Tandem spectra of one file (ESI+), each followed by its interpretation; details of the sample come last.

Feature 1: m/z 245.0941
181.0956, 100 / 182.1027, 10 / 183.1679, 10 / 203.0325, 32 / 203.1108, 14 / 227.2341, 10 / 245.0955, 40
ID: Likely formula C10H16N2O3S ([M+H]+, ion C10H17N2O3S+). A better scan would help confirm this. RT 0.8 min.
Fragment ions: 245.0955 precursor | 181.0956 C9H13N2O2+ loss of CH4OS

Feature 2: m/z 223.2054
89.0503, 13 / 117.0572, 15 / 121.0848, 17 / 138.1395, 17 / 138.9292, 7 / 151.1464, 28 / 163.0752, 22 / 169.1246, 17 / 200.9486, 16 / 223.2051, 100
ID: Ion formula probably C15H27O+. RT 0.8 min.

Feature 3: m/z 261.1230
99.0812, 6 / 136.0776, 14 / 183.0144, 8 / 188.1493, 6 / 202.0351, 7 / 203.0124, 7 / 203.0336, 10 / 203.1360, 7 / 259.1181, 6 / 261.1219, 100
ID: The ion is C14H17N2O3+. A better scan would help confirm this. RT 0.9 min.

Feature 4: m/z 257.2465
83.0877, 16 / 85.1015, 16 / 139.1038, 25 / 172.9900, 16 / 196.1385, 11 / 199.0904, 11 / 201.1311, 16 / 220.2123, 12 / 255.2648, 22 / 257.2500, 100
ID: By mass alone: 85.1015 C6H13+. No confident formula. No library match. RT 0.9 min.

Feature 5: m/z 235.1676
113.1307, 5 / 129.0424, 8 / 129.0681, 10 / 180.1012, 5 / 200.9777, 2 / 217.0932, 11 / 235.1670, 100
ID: Ion formula probably C15H23O2+. A better scan would help confirm this. RT 1.0 min.

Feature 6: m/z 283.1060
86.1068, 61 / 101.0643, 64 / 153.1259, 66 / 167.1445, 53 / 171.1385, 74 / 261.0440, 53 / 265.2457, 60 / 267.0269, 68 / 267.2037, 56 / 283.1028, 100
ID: Ion formula probably C14H16N2NaO3+. Another ion of the same compound would help confirm this. Much of the strong signal is not assigned to this ion. RT 1.2 min.

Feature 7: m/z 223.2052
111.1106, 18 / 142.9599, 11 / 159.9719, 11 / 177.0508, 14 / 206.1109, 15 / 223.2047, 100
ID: Ion formula probably C15H27O+. RT 1.4 min.

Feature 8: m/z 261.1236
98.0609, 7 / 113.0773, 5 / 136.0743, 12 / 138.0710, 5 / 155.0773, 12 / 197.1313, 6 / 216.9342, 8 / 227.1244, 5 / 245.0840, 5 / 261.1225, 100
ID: The ion is C14H17N2O3+. A better scan would help confirm this. RT 1.4 min.

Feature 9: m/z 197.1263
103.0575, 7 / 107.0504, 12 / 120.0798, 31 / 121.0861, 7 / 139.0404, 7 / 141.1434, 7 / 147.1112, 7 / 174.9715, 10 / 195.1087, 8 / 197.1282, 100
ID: Ion formula probably C10H17N2O2+. A better scan would help confirm this. RT 1.6 min.
Fragment ions: 197.1282 precursor | 147.1112 C6H15N2O2+ loss of C4H2 | 120.0798 C8H10N+ loss of C2H7NO2 | 107.0504 C7H7O+ loss of C3H10N2O
Chance of each structure for C10H16N2O2 [M+H]+: 13% N-(2-oxoazepan-3-yl)but-2-enamide, CC=CC(=O)NC1CCCCNC1=O | 87% none of these

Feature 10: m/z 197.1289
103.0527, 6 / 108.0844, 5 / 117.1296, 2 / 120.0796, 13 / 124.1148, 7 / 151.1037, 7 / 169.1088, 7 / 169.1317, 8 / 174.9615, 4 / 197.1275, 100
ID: Ion formula probably C10H17N2O2+. A better scan would help confirm this. RT 1.7 min.
Fragment ions: 197.1275 precursor | 169.1317 C9H17N2O+ loss of CO | 120.0796 C8H10N+ loss of C2H7NO2 | 103.0527 C8H7+ loss of C2H10N2O2
Chance of each structure for C10H16N2O2 [M+H]+: 13% N-(2-oxoazepan-3-yl)but-2-enamide, CC=CC(=O)NC1CCCCNC1=O | 87% none of these

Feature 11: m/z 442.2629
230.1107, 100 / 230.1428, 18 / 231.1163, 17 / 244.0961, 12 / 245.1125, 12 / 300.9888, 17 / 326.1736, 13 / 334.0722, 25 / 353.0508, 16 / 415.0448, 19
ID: Likely formula C20H35N5O6 ([M+H]+, ion C20H36N5O6+). A better scan would help confirm this. RT 1.7 min.
Fragment ions: 245.1125 C10H17N2O5+ loss of C10H19N3O
Chance of each structure for C20H35N5O6 [M+H]+: 8% CCC(C)C(N)C(=O)NC(C(=O)N1CCCC1C(=O)NC(CC(N)=O)C(=O)O)C(C)C (in silico) | 4% CC(C)CC(N)C(=O)NC(C(=O)N1CCCC1C(=O)NC(CC(N)=O)C(=O)O)C(C)C (in silico) | 88% none of these

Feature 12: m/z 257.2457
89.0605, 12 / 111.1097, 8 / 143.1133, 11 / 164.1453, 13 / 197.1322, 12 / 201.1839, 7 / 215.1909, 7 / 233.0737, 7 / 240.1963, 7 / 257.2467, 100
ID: Ion formula probably C16H33O2+. A better scan would help confirm this. RT 1.8 min.

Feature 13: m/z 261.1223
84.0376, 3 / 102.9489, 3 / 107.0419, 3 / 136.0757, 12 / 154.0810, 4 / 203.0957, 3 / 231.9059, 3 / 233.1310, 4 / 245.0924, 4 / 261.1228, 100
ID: Ion formula probably C14H17N2O3+. RT 1.8 min.
Fragment ions: 261.1228 precursor | 245.0924 C13H13N2O3+ loss of CH4 | 136.0757 C8H10NO+ loss of C6H7NO2
Chance of each structure for C14H16N2O3 [M+H]+: 15% cyclo(tyrosyl-prolyl), O=C1NC(Cc2ccc(O)cc2)C(=O)N2CCCC12 | 85% none of these

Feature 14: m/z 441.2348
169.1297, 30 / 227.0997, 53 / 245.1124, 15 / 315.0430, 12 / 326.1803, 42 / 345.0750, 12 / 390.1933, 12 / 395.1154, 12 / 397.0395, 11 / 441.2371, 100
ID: Likely formula C20H32N4O7 ([M+H]+, ion C20H33N4O7+). A better scan would help confirm this. RT 1.8 min.
Fragment ions: 441.2371 precursor | 245.1124 C10H17N2O5+ loss of C10H16N2O2

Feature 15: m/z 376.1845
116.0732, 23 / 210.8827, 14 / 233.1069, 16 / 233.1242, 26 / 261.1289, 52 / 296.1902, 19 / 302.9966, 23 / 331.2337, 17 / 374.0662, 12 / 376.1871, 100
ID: The ion is C19H26N3O5+. A better scan would help confirm this. RT 1.9 min.

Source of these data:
Organism or sample type: Staphylococcus aureus
MS platform: maXis
Preparation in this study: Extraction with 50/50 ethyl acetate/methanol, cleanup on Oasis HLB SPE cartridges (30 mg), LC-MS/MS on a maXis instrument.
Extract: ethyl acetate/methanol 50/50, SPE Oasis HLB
Material: bacterial isolate extract
Clinical group: atopic dermatitis
Title: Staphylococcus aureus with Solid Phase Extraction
Tags: metabolomics, LC-MS
Repository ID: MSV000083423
